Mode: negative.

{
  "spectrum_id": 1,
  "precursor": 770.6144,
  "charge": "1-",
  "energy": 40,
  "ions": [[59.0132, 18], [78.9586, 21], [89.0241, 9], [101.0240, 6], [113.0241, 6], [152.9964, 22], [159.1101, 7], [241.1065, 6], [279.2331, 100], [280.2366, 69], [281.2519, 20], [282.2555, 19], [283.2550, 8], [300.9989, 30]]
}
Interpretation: Tentative composition C44H84NO9-. The spectrum may be mixed. Elutes at 502 s.

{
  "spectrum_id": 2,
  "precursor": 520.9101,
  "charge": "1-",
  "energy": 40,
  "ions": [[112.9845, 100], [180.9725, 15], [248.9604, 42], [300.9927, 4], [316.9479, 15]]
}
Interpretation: Likely inorganic or metal-containing ion. Elutes at 502 s.

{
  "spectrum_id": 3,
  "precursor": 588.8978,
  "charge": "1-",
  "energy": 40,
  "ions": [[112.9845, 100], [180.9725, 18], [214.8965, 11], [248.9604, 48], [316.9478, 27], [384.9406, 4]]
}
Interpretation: Likely inorganic or metal-containing ion. Elutes at 502 s.

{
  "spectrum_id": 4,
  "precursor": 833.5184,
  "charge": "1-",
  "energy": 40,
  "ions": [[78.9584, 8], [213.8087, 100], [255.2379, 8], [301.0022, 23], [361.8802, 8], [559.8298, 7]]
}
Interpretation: Tentative composition C43H78O13P-. This scan alone may not settle the call. Much of the strong signal is not assigned to this ion. Elutes at 503 s.

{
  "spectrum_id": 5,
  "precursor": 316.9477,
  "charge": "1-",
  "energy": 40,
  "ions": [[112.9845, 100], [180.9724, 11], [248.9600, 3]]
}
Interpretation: Reads as salt cluster ion (C5HO6F6Na2-). Elutes at 503 s.

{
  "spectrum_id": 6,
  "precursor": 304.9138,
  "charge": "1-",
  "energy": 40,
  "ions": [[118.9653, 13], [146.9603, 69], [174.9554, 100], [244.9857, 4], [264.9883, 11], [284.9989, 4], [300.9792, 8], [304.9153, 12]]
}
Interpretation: Likely inorganic or metal-containing ion. Elutes at 503 s.

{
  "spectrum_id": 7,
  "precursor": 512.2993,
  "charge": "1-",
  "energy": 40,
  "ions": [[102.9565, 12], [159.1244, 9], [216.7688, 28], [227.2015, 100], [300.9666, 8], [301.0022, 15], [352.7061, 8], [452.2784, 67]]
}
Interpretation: Composition C23H47NO9P-; not identified further. This scan alone may not settle the call. Elutes at 503 s.

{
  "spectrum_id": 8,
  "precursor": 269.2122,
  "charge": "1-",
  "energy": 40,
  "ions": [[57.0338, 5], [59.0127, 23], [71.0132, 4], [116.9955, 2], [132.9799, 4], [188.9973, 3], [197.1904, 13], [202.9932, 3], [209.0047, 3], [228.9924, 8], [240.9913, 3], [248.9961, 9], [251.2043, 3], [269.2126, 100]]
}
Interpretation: No formula scored well. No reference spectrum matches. Elutes at 503 s.

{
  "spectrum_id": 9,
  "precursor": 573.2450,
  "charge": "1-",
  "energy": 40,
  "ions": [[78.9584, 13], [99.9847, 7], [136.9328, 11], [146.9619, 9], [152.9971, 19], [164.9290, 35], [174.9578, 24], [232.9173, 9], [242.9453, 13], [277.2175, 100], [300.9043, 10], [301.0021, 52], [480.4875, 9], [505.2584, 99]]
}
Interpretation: Tentative composition C25H43NaO11P-. This ion alone may not settle the call. Elutes at 504 s.

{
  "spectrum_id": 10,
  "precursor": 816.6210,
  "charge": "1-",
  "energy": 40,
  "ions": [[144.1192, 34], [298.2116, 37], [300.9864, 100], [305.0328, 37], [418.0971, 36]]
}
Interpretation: Tentative composition C45H86NO11-. This ion alone may not settle the call. Elutes at 505 s.

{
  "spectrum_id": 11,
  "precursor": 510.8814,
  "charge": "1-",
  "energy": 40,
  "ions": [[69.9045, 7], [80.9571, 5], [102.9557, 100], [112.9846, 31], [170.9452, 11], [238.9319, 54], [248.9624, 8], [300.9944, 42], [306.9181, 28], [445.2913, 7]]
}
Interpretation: Likely inorganic or metal-containing ion. Elutes at 505 s.

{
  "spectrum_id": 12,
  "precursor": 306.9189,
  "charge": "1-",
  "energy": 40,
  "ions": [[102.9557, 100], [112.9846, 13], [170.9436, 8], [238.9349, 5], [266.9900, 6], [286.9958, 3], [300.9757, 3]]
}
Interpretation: Likely inorganic or metal-containing ion. Elutes at 505 s.

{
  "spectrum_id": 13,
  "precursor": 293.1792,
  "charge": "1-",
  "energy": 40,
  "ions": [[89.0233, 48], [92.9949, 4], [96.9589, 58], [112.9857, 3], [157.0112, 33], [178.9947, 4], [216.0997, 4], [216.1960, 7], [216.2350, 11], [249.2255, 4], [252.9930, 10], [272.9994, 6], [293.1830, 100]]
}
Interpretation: Candidate ion formulas, none certain: C14H29O4S- 0.59. Top candidate: [M-H]- of C14H30O4S. Under C14H29O4S-: fragments: 96.9589 HO4S-, 89.0233 C3H5O3-. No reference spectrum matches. The spectrum may be mixed. Elutes at 505 s.

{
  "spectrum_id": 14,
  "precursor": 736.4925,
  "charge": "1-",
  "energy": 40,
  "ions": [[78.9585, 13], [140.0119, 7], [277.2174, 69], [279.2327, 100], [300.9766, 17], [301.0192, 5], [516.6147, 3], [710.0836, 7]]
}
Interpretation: Composition C41H71NO8P-; not identified further. Elutes at 505 s.

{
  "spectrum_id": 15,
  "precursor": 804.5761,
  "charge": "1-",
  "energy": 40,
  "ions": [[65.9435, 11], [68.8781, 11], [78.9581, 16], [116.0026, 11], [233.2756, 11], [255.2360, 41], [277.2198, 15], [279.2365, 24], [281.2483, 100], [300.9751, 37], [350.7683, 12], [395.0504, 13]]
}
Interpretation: Tentative composition C43H83NO10P-. Elutes at 505 s.

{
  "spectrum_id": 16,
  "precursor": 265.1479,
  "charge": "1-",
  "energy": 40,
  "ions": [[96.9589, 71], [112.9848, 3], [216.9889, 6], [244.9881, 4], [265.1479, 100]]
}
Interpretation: Candidate ion formulas, none certain: C12H25O4S- 0.74. Top candidate: [M-H]- of C12H26O4S. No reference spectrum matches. Elutes at 506 s.

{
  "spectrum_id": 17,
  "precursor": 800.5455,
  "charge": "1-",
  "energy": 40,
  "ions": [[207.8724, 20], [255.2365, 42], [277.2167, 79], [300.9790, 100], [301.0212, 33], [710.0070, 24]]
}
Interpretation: Tentative composition C43H79NO10P-. This scan alone may not settle the call. Elutes at 506 s.

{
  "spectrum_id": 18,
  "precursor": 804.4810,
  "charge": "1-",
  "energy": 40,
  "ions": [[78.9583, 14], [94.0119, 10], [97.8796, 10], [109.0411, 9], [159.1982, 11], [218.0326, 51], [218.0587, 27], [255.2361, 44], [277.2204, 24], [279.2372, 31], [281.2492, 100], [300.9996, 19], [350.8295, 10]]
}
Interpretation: Tentative composition C42H72NNaO10P-. This ion alone may not settle the call. The spectrum may be mixed. Elutes at 506 s.

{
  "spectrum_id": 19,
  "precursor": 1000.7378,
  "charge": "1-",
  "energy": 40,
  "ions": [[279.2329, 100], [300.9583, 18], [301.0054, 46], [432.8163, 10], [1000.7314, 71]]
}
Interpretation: Tentative composition C59H103NO9P-. This scan alone may not settle the call. Elutes at 506 s.

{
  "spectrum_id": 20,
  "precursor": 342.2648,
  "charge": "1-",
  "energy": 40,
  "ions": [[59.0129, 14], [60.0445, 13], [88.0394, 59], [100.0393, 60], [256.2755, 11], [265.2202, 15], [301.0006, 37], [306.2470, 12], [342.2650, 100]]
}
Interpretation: No formula scored well. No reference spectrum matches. Elutes at 507 s.

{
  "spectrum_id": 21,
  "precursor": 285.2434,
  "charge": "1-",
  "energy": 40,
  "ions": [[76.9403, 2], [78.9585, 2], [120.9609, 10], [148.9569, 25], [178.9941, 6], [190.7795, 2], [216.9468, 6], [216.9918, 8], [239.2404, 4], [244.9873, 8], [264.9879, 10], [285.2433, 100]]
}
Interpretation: Tentative composition C17H33O3-. The call may need more than this one scan. Elutes at 507 s.

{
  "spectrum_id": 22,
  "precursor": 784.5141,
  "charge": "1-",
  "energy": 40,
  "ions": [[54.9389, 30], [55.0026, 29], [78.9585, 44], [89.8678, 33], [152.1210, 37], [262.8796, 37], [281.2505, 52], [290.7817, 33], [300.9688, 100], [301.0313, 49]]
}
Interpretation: Tentative composition C42H75NO10P-. Much of the strong signal is not assigned to this ion. Elutes at 507 s.

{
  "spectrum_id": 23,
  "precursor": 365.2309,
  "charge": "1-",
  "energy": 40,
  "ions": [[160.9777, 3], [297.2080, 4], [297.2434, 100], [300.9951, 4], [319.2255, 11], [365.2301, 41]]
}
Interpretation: Tentative composition C19H34NaO5-. This ion alone may not settle the call. Elutes at 507 s.

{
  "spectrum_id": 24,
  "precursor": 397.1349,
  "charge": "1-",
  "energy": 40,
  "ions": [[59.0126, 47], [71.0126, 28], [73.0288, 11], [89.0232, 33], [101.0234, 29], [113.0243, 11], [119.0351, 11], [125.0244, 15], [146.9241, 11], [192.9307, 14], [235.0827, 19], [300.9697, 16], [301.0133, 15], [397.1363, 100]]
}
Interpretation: Losses from the precursor: C12H20O10 to 73.0288. No formula scored well. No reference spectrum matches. Elutes at 507 s.

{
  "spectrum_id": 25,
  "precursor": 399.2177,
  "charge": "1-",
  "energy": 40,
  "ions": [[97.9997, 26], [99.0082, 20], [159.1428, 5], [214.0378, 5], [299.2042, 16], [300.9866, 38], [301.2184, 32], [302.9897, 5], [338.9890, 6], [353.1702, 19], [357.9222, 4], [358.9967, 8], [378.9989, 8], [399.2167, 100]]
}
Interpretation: Composition C24H31O5-; not identified further. Elutes at 507 s.

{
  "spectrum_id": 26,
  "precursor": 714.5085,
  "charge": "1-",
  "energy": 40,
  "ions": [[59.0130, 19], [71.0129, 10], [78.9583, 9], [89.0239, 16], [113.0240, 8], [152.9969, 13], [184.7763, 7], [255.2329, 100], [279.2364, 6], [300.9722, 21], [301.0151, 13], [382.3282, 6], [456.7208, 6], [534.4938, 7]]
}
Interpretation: C39H73NO8P-; most likely C39H74NO8P as [M-H]-. No structure assigned. The spectrum may be mixed. Elutes at 508 s.

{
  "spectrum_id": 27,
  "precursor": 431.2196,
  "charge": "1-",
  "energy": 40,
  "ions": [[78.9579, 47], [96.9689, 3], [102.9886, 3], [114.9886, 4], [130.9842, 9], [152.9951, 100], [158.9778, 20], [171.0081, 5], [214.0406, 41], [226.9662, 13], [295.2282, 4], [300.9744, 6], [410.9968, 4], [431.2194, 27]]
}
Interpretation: Tentatively the lipid LPA 18:3 (C21H37O7P, [M-H]-). The spectrum may be mixed. Elutes at 508 s.
Assigned peaks: 431.2194 = precursor; 152.9951 = C3H6O5P-; 78.9579 = O3P-

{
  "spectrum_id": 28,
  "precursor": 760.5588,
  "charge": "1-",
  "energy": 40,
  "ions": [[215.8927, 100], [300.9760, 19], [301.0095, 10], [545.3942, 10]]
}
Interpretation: Tentative composition C41H78NO11-. This ion alone may not settle the call. Much of the strong signal is not assigned to this ion. Elutes at 508 s.

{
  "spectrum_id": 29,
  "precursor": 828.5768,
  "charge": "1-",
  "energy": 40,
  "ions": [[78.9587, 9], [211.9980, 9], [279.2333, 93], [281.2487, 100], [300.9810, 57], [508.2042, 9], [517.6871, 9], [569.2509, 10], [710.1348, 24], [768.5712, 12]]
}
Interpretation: Composition C45H83NO10P-; not identified further. Elutes at 508 s.

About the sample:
Organism: Triticum aestivum
Mass spectrometer: Thermo Q Exactive HF-X Orbitrap
Sample: material: grain; extract: 80% methanol; strain: Zhoumai 22; method: negative polarity, C18; cultivar: ZM22; sample source: wheat grains
Dataset: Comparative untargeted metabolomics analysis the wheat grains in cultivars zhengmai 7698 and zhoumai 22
